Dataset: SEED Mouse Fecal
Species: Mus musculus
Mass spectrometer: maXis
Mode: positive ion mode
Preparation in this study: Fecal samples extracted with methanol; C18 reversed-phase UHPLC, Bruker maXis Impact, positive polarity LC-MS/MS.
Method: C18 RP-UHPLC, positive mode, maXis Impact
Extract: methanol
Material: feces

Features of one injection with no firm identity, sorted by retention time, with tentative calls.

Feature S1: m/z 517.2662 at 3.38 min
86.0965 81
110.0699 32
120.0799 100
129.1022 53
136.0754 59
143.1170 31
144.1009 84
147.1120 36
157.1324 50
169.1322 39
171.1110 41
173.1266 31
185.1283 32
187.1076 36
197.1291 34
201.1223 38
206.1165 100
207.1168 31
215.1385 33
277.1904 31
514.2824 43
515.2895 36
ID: By mass alone: 86.0965 C5H12N+. Commonly read as 86.0965 (leucine or isoleucine immonium), though other structures fit.

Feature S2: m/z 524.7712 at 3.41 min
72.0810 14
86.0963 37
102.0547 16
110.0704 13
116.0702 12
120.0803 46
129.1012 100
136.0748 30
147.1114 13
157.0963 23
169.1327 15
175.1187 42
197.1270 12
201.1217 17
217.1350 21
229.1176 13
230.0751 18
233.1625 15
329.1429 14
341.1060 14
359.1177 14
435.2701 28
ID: By mass alone: 116.0702 C5H10NO2+, 102.0547 C4H8NO2+, 86.0963 C5H12N+, 72.0810 C4H10N+. Commonly read as 86.0963 (leucine or isoleucine immonium), though other structures fit.

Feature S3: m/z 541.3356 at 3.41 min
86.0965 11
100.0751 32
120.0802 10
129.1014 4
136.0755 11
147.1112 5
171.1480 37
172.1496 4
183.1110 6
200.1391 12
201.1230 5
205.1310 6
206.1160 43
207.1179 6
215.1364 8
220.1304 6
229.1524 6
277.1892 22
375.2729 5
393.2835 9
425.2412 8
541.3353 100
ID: Formula candidates: C30H45N4O5+, score 0.24; C27H49N4O5S+, score 0.09. By mass alone: 86.0965 C5H12N+. Commonly read as 86.0965 (leucine or isoleucine immonium), though other structures fit.

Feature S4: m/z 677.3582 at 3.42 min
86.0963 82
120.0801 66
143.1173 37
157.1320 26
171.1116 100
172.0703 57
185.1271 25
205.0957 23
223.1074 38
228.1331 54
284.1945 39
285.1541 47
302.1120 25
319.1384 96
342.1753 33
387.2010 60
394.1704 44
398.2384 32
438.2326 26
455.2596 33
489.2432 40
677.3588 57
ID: Tentative composition C31H49N8O9+. Estimated probability 0.58.
Fragment ions: 677.3588 C31H49N8O9+ precursor; 228.1331 C10H18N3O3+; 223.1074 C11H15N2O3+; 185.1271 C9H17N2O2+; 172.0703 C6H10N3O3+; 171.1116 C8H15N2O2+; 157.1320 C8H17N2O+; 143.1173 C7H15N2O+; 120.0801 C8H10N+; 86.0963 C5H12N+

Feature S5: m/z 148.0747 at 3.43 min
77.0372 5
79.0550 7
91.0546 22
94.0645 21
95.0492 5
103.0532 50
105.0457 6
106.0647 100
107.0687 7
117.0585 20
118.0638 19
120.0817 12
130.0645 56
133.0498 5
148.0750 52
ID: Likely O=C1CCc2ccccc2N1 (C9H9NO, [M+H]+). Likely class: Quinolines and derivatives. Estimated probability 0.81.
Chance of each structure for C9H9NO [M+H]+: O=C1CCc2ccccc2N1 0.81; other 0.19
Fragment ions: 148.0750 C9H10NO+ precursor; 130.0645 C9H8N+ (loss of H2O); 120.0817 C8H10N+ (loss of CO); 118.0638 C8H8N+ (loss of CH2O); 106.0647 C7H8N+ (loss of C2H2O); 103.0532 C8H7+ (loss of CH3NO); 95.0492 C6H7O+ (loss of C3H3N); 94.0645 C6H8N+ (loss of C3H2O); 91.0546 C7H7+ benzyl/tropylium; 79.0550 C6H7+ (loss of C3H3NO); 77.0372 C6H5+ phenyl

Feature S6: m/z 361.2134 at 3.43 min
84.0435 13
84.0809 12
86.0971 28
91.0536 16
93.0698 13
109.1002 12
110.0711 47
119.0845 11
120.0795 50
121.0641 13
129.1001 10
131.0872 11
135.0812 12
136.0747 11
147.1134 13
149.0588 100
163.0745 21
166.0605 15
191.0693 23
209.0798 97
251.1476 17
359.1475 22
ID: Formula candidates: C17H33N2O4S+, score 0.15. By mass alone: 86.0971 C5H12N+, 84.0809 C5H10N+. Commonly read as 86.0971 (leucine or isoleucine immonium), though other structures fit.

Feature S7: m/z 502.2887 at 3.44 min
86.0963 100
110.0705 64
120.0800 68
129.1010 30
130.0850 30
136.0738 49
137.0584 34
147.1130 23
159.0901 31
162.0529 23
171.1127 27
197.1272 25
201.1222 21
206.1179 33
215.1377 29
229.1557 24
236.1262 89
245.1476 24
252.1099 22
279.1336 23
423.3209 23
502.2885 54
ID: By mass alone: 86.0963 C5H12N+. Commonly read as 86.0963 (leucine or isoleucine immonium), though other structures fit.

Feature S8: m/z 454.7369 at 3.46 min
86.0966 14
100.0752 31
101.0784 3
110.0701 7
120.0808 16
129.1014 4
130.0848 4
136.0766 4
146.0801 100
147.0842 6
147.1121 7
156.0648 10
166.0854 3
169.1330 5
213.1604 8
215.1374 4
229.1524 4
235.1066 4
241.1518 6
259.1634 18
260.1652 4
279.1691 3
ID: By mass alone: 146.0801 C6H12NO3+, 86.0966 C5H12N+.

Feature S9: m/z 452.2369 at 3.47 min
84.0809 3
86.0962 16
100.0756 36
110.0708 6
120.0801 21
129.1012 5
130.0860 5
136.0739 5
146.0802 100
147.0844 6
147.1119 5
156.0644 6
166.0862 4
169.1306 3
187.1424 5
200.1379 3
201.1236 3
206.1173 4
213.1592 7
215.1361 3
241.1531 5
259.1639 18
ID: Likely formula C22H33N3O7 ([M+H]+, ion C22H34N3O7+). Likely class: Carboxylic acids and derivatives. Estimated probability 0.86.
Fragment ions: 259.1639 C12H23N2O4+; 241.1531 C12H21N2O3+; 213.1592 C11H21N2O2+; 206.1173 C12H16NO2+; 187.1424 C9H19N2O2+; 156.0644 C7H10NO3+; 147.1119 C6H15N2O2+; 146.0802 C6H12NO3+; 136.0739 C8H10NO+; 130.0860 C6H12NO2+; 129.1012 C6H13N2O+; 120.0801 C8H10N+; 110.0708 C5H8N3+; 100.0756 C5H10NO+; 86.0962 C5H12N+

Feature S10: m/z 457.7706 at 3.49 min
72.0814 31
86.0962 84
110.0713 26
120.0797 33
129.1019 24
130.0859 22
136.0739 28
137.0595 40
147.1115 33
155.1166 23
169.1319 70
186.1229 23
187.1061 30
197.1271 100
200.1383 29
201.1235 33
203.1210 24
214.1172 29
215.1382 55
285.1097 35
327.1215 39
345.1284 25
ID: By mass alone: 86.0962 C5H12N+, 72.0814 C4H10N+. Commonly read as 86.0962 (leucine or isoleucine immonium), though other structures fit.

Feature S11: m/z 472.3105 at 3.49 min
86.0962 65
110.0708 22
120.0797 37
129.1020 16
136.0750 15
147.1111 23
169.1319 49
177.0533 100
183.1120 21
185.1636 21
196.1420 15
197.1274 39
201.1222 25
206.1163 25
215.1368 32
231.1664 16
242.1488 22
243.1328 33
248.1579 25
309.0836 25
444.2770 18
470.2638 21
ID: Likely formula C22H41N5O6 ([M+H]+, ion C22H42N5O6+). This scan alone may not settle the call. Estimated probability 0.79.
Fragment ions: 444.2770 C20H38N5O6+ (loss of C2H4); 248.1579 C10H22N3O4+; 243.1328 C11H19N2O4+; 242.1488 C11H20N3O3+; 231.1664 C11H23N2O3+; 215.1368 C10H19N2O3+; 206.1163 C12H16NO2+; 201.1222 C9H17N2O3+; 197.1274 C10H17N2O2+; 196.1420 C10H18N3O+; 185.1636 C10H21N2O+; 183.1120 C9H15N2O2+; 177.0533 C10H9O3+; 169.1319 C9H17N2O+; 147.1111 C6H15N2O2+; 136.0750 C8H10NO+; 129.1020 C6H13N2O+; 120.0797 C8H10N+; 110.0708 C5H8N3+; 86.0962 C5H12N+

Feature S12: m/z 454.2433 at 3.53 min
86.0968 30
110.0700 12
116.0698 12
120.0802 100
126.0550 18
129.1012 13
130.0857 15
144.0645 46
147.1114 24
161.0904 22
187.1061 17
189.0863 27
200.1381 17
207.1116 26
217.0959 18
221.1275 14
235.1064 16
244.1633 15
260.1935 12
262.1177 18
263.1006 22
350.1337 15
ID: Tentative composition C22H34N3O7+. What was isolated is the M+2 isotope of that ion. Estimated probability 0.52.

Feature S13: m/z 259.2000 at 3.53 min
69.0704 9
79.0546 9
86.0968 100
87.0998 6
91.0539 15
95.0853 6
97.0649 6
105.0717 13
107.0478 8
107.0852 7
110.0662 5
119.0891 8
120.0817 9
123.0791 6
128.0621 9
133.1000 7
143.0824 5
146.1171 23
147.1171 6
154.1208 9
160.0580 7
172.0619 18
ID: Likely formula C13H26N2O3 ([M+H]+, ion C13H27N2O3+). This scan alone may not settle the call. Estimated probability 0.80.
Fragment ions: 154.1208 C9H16NO+; 147.1171 C11H15+; 146.1171 C7H16NO2+; 143.0824 C6H11N2O2+; 133.1000 C10H13+; 123.0791 C8H11O+; 120.0817 C8H10N+; 107.0852 C8H11+; 107.0478 C7H7O+; 97.0649 C6H9O+; 95.0853 C7H11+; 91.0539 C7H7+; 86.0968 C5H12N+; 79.0546 C6H7+; 69.0704 C5H9+

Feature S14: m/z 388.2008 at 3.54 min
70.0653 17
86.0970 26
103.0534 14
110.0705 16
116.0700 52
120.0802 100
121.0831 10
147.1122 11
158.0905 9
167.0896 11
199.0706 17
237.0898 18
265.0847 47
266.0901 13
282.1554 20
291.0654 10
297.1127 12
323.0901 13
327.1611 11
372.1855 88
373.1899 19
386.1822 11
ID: Formula candidates: C24H26N3O2+, score 0.18. By mass alone: 116.0700 C5H10NO2+, 86.0970 C5H12N+, 70.0653 C4H8N+. Commonly read as 86.0970 (leucine or isoleucine immonium), 70.0653 (proline immonium), though other structures fit.

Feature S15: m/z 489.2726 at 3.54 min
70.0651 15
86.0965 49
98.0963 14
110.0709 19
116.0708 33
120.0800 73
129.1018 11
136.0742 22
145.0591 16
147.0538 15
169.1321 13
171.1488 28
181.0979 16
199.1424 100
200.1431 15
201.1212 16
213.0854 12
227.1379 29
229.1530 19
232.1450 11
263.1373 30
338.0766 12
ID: Tentative composition C25H37N4O6+. Estimated probability 0.64.
Fragment ions: 263.1373 C14H19N2O3+; 232.1450 C13H18N3O+; 229.1530 C11H21N2O3+; 227.1379 C11H19N2O3+; 213.0854 C9H13N2O4+; 201.1212 C9H17N2O3+; 199.1424 C10H19N2O2+; 181.0979 C9H13N2O2+; 171.1488 C9H19N2O+; 169.1321 C9H17N2O+; 147.0538 C8H7N2O+; 145.0591 C5H9N2O3+; 136.0742 C8H10NO+; 129.1018 C6H13N2O+; 120.0800 C8H10N+; 116.0708 C5H10NO2+; 110.0709 C5H8N3+; 98.0963 C6H12N+; 86.0965 C5H12N+; 70.0651 C4H8N+

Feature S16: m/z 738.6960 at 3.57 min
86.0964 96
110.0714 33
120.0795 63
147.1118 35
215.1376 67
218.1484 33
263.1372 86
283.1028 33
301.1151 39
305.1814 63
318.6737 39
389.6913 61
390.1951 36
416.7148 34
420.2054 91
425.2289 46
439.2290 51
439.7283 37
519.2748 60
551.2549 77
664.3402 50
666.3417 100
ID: By mass alone: 86.0964 C5H12N+. Commonly read as 86.0964 (leucine or isoleucine immonium), though other structures fit.

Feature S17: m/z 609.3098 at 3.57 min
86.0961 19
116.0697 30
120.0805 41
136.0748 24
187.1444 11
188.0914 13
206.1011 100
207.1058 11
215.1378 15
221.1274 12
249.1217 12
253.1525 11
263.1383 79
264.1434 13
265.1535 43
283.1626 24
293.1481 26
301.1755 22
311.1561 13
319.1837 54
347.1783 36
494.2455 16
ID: Likely formula C29H44N4O10 ([M+H]+, ion C29H45N4O10+). Likely class: Carboxylic acids and derivatives. Estimated probability 0.89.
Fragment ions: 494.2455 C24H36N3O8+; 319.1837 C14H27N2O6+; 293.1481 C15H21N2O4+; 265.1535 C14H21N2O3+; 263.1383 C14H19N2O3+; 253.1525 C13H21N2O3+; 249.1217 C13H17N2O3+; 221.1274 C12H17N2O2+; 215.1378 C10H19N2O3+; 206.1011 C8H16NO5+; 188.0914 C8H14NO4+; 187.1444 C9H19N2O2+; 136.0748 C8H10NO+; 120.0805 C8H10N+; 116.0697 C5H10NO2+; 86.0961 C5H12N+

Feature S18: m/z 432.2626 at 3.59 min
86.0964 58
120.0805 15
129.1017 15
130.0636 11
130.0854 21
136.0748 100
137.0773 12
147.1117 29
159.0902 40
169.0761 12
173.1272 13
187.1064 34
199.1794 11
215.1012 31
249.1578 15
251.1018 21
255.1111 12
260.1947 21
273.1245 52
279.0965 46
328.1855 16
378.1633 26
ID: By mass alone: 86.0964 C5H12N+. Commonly read as 86.0964 (leucine or isoleucine immonium), though other structures fit.

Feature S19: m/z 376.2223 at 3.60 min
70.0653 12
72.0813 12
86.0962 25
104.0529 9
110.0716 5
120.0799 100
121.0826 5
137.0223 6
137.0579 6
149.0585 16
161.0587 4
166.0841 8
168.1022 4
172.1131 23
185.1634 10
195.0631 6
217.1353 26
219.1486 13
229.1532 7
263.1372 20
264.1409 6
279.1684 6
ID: Tentative composition C17H34N3O4S+. This scan alone may not settle the call. Estimated probability 0.72.
Fragment ions: 279.1684 C15H23N2O3+ (loss of C2H11NOS); 229.1532 C11H21N2O3+; 217.1353 C10H21N2OS+; 195.0631 C10H11O4+; 185.1634 C10H21N2O+; 168.1022 C9H14NO2+; 166.0841 C9H12NO2+; 149.0585 C9H9O2+; 137.0579 C8H9O2+; 137.0223 C7H5O3+; 120.0799 C8H10N+; 110.0716 C5H8N3+; 104.0529 C4H10NS+; 86.0962 C5H12N+; 72.0813 C4H10N+; 70.0653 C4H8N+

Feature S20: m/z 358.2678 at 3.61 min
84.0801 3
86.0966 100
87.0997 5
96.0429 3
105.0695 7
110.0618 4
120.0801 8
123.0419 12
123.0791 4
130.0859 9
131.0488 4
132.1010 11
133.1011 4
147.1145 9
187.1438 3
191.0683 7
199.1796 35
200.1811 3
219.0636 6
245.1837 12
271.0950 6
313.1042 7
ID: [M+H]+ of C18H35N3O4; a weak lead is Leu-leu-leu, CC(C)CC(N)C(=O)NC(CC(C)C)C(=O)NC(CC(C)C)C(=O)O or something close to it. Estimated probability 0.51.
Chance of each structure for C18H35N3O4 [M+H]+: Leu-leu-leu, CC(C)CC(N)C(=O)NC(CC(C)C)C(=O)NC(CC(C)C)C(=O)O 0.19; Ile-Ile-Ile, CCC(C)C(N)C(=O)NC(C(=O)NC(C(=O)O)C(C)CC)C(C)CC 0.05; other 0.76
Fragment ions: 245.1837 C12H25N2O3+; 199.1796 C11H23N2O+; 191.0683 C11H11O3+; 147.1145 C11H15+; 133.1011 C10H13+; 132.1010 C6H14NO2+; 130.0859 C6H12NO2+; 120.0801 C8H10N+; 105.0695 C8H9+; 86.0966 C5H12N+

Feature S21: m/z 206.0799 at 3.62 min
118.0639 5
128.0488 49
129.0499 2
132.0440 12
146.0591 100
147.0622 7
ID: [M+H]+ of C11H11NO3; best candidate, uncertain: Methyl oxindole-3-acetate, COC(=O)CC1C(=O)Nc2ccccc21. Estimated probability 0.70.
Chance of each structure for C11H11NO3 [M+H]+: Methyl oxindole-3-acetate, COC(=O)CC1C(=O)Nc2ccccc21 0.70; 2-(4-oxo-2,3-dihydro-1H-quinolin-2-yl)acetic acid, O=C(O)CC1CC(=O)c2ccccc2N1 0.04; other 0.26
Fragment ions: 146.0591 C9H8NO+ (loss of C2H4O2); 132.0440 C8H6NO+ (loss of C3H6O2); 128.0488 C9H6N+ (loss of C2H6O3); 118.0639 C8H8N+ (loss of C3H4O3)

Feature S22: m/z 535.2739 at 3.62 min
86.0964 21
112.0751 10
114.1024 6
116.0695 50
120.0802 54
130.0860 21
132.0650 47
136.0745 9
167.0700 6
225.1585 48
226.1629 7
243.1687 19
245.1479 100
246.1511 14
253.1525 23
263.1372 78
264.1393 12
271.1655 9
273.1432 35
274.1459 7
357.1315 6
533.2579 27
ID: Likely formula C26H38N4O8 ([M+H]+, ion C26H39N4O8+). Likely class: Polypeptides. This scan alone may not settle the call. Estimated probability 0.86.
Fragment ions: 357.1315 C20H21O6+; 273.1432 C12H21N2O5+; 263.1372 C14H19N2O3+; 253.1525 C13H21N2O3+; 245.1479 C11H21N2O4+; 243.1687 C12H23N2O3+; 225.1585 C12H21N2O2+; 167.0700 C9H11O3+; 136.0745 C8H10NO+; 132.0650 C5H10NO3+; 130.0860 C6H12NO2+; 120.0802 C8H10N+; 116.0695 C5H10NO2+; 114.1024 C5H12N3+; 112.0751 C6H10NO+; 86.0964 C5H12N+
